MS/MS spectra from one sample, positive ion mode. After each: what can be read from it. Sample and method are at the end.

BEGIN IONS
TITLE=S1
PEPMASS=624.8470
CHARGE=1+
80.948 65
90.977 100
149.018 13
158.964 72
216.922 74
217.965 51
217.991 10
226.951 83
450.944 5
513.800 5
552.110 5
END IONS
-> Reads as inorganic or metal-containing ion. RT 449 s.

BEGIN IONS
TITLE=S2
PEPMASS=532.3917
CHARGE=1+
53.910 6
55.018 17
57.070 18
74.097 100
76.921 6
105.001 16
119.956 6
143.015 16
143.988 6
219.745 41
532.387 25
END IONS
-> Low-mass fragments fit 74.097 C4H12N+, 57.070 C4H9+, 55.018 C3H3O+. RT 450 s.

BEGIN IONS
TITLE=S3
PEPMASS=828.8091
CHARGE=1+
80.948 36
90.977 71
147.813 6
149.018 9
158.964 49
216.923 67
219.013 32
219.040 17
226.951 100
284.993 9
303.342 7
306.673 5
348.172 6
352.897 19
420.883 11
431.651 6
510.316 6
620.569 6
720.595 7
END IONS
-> Probably not a sample metabolite as such: salt cluster ion, C11H11O22ClNa13+. RT 449 s.

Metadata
Organism or sample type: Bacillus subtilis
Mass spectrometer: Q Exactive HF
Preparation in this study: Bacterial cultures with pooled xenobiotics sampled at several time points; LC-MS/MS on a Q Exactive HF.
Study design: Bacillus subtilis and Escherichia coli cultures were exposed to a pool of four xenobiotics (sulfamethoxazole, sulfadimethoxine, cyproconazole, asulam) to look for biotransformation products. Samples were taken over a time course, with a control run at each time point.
Treatment: control (no xenobiotics)
Method: Q Exactive HF
Time: time point 1
Dataset: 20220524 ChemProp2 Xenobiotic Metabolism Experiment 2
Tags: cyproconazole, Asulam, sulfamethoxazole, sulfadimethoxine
